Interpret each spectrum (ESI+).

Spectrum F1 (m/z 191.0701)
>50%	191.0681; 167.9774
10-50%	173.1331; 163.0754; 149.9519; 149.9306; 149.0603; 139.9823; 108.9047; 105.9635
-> Precursor loses CO to 163.0754, C2H2O to 149.0603. No formula scored well. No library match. Retention time: 11.1 min.

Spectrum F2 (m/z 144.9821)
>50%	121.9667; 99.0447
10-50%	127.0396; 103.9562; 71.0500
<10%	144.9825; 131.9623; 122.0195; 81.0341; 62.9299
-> Reads as inorganic or metal-containing ion. This scan alone may not settle the call. Confidence 0.78. Retention time: 11.1 min.

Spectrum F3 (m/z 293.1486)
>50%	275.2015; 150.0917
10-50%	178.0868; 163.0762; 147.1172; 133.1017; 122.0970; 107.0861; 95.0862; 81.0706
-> Small ions: 150.0917 C9H12NO+, 107.0861 C8H11+, 81.0706 C6H9+. No formula scored well. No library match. Retention time: 11.1 min.

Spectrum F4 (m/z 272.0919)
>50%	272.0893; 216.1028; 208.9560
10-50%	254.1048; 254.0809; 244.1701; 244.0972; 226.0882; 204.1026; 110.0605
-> Precursor loses CO to 244.0972, CH2O2 to 226.0882. Best ion formula, uncertain: C15H14NO4+. Confidence 0.72. Retention time: 11.1 min.

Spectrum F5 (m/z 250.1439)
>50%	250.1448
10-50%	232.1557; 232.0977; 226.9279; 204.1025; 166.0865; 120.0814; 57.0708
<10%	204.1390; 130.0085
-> Precursor loses CH2O2 to 204.1390, C2H6O to 204.1025. Composition C14H20NO3+; not identified further. This scan alone may not settle the call. Confidence 0.95. Retention time: 11.1 min.

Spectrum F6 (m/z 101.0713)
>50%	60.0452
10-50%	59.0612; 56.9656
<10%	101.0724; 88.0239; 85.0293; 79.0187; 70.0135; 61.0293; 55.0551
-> Precursor loses C2H2O to 59.0612. Best ion formula, uncertain: C4H9N2O+. Confidence 0.88. Retention time: 11.1 min.

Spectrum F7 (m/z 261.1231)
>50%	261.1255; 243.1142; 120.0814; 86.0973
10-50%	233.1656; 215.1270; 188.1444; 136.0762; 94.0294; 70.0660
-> Precursor loses H2O to 243.1142. [M+H]+ of C14H16N2O3; probably cyclo(tyrosyl-prolyl), O=C1NC(Cc2ccc(O)cc2)C(=O)N2CCCC12 or a near isomer. Confidence 0.71. Retention time: 11.1 min.
Chance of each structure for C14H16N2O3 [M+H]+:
- cyclo(tyrosyl-prolyl), O=C1NC(Cc2ccc(O)cc2)C(=O)N2CCCC12: 10%
- not listed: 90%

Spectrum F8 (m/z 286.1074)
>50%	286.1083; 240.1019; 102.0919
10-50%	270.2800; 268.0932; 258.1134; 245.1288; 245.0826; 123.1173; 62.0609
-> Precursor loses CO to 258.1134. Composition C16H16NO4+; not identified further. Retention time: 11.2 min.

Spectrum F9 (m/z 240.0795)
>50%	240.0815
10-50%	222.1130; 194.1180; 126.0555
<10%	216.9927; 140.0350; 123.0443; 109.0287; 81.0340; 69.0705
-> Small ions: 126.0555 C6H8NO2+, 109.0287 C6H5O2+, 81.0340 C5H5O+. No formula scored well. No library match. Retention time: 11.2 min.

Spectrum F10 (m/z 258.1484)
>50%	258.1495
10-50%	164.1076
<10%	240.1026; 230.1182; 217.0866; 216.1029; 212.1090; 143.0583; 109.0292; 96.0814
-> Precursor loses C2H4 to 230.1182, C3H6 to 216.1029. Best ion formula, uncertain: C16H20NO2+. Confidence 0.89. Retention time: 11.2 min.

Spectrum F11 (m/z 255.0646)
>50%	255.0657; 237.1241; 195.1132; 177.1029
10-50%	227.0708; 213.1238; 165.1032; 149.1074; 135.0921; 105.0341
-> Precursor loses CO to 227.0708. Best ion formula, uncertain: C15H11O4+. This ion alone may not settle the call. Much of the strong signal is not assigned to this ion. Retention time: 11.2 min.

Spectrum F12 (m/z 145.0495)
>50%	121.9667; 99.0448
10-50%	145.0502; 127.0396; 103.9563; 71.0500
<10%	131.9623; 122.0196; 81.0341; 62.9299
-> Precursor loses H2O to 127.0396, CH2O2 to 99.0448, C2H2O3 to 71.0500. Composition C6H9O4+; not identified further. Much of the strong signal is not assigned to this ion. Retention time: 11.2 min.

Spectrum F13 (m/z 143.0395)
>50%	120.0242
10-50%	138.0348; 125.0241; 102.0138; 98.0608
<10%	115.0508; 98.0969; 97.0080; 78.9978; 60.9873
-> Small ions: 98.0608 C5H8NO+. No formula scored well. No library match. Retention time: 11.2 min.

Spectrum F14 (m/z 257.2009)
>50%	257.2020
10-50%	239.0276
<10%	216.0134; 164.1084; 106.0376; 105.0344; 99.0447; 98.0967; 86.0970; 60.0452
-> Small ions: 98.0967 C6H12N+, 86.0970 C5H12N+. Commonly read as 86.0970 (leucine or isoleucine immonium), though other structures fit. No formula scored well. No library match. Retention time: 11.2 min.

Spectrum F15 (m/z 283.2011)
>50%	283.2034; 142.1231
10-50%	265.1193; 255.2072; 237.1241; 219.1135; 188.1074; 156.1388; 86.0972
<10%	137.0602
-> Precursor loses CO to 255.2072. C15H27N2O3+; most likely C15H26N2O3 as [M+H]+. No structure assigned. Confidence 0.81. Retention time: 11.2 min.

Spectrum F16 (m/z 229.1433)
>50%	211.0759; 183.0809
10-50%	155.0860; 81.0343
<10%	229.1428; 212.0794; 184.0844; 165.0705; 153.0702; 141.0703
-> Best ion formula, uncertain: C12H21O4+. This ion alone may not settle the call. Much of the strong signal is not assigned to this ion. Retention time: 11.2 min.

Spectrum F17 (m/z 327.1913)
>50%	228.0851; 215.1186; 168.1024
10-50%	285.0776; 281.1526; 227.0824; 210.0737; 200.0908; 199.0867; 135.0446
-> Best ion formula, uncertain: C16H27N2O5+. Retention time: 11.7 min.

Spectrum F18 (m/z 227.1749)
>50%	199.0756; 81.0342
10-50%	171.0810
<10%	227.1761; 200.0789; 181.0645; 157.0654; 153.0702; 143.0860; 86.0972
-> C12H23N2O2+; most likely C12H22N2O2 as [M+H]+. No structure assigned. Retention time: 11.7 min.

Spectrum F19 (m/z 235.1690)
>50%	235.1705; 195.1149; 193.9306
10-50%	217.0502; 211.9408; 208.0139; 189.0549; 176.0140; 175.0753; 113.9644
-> Best ion formula, uncertain: C15H23O2+. Much of the strong signal is not assigned to this ion. Retention time: 11.7 min.

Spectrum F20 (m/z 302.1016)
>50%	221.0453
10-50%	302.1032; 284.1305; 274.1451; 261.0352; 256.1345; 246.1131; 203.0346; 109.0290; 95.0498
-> Small ions: 109.0290 C6H5O2+, 95.0498 C6H7O+. No formula scored well. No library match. Retention time: 11.8 min.

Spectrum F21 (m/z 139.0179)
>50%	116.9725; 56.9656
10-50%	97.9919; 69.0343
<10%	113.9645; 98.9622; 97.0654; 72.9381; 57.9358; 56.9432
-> Reads as inorganic or metal-containing ion. Confidence 0.80. Retention time: 11.8 min.

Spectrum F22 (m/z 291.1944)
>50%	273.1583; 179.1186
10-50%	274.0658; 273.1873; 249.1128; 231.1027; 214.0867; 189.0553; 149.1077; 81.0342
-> Best ion formula, uncertain: C18H27O3+. This scan alone may not settle the call. Retention time: 11.8 min.

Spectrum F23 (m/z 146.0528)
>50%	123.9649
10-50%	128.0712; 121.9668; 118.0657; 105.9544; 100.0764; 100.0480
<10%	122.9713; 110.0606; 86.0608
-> Precursor loses CH2O2 to 100.0480. Best ion formula, uncertain: C6H9O4+. What was isolated is the M+1 isotope of that ion. Retention time: 11.8 min.

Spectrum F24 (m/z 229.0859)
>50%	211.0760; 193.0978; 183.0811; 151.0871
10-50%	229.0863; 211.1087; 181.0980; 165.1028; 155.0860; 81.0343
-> Precursor loses H2O to 211.0760, CH2O2 to 183.0811, C2H2O3 to 155.0860. Best ion formula, uncertain: C14H13O3+. Confidence 0.88. Retention time: 11.8 min.

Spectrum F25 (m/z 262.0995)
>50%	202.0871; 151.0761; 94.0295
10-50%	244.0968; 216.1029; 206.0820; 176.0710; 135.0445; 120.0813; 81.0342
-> Small ions: 120.0813 C8H10N+, 94.0295 C5H4NO+, 81.0342 C5H5O+. No formula scored well. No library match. Retention time: 11.8 min.

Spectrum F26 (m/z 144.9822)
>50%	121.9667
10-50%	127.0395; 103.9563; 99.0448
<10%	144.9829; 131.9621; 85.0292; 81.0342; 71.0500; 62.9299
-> Reads as inorganic or metal-containing ion. Confidence 0.80. Retention time: 11.8 min.

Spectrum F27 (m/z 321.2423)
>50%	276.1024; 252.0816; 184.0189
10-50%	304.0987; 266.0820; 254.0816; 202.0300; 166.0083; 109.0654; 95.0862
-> Composition C20H33O3+; not identified further. Much of the strong signal is not assigned to this ion. Retention time: 11.9 min.

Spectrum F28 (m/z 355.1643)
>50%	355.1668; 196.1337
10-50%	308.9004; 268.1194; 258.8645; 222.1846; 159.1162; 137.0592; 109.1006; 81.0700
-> Small ions: 81.0700 C6H9+. No formula scored well. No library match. Retention time: 11.9 min.

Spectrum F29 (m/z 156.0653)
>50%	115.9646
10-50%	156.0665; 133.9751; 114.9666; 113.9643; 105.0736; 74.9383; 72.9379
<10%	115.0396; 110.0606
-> Best ion formula, uncertain: C7H10NO3+. This spectrum alone may not be enough to confirm it. Much of the strong signal is not assigned to this ion. Retention time: 11.9 min.

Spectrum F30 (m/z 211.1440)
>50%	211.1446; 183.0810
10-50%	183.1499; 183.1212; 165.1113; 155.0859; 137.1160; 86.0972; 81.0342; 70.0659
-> Precursor loses CO to 183.1499. C11H19N2O2+; most likely C11H18N2O2 as [M+H]+. No structure assigned. Retention time: 11.9 min.

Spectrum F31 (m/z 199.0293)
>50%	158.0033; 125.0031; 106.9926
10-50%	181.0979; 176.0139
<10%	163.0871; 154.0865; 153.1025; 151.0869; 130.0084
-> No formula scored well. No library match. Retention time: 11.9 min.

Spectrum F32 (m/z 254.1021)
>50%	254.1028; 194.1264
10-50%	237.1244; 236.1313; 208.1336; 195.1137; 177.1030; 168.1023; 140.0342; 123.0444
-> Precursor loses C3H2O3 to 168.1023. Best ion formula, uncertain: C12H16NO5+. This ion alone may not settle the call. Retention time: 11.9 min.

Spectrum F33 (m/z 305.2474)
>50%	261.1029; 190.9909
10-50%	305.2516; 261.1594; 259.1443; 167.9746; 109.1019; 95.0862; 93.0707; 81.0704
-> C20H33O2+; most likely C20H32O2 as [M+H]+. No structure assigned. Retention time: 11.9 min.

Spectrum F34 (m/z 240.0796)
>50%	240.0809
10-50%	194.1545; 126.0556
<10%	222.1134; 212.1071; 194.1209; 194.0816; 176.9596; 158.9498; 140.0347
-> Small ions: 126.0556 C6H8NO2+. No formula scored well. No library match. Retention time: 11.9 min.

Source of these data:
Source given for the study: cereal vinegar sediment (food)
Mass spectrometer: Q Exactive HF-X
Method: positive mode, HSS T3, Q Exactive HF-X
Extract: 80% methanol
Material: cereal vinegar sediment
Project: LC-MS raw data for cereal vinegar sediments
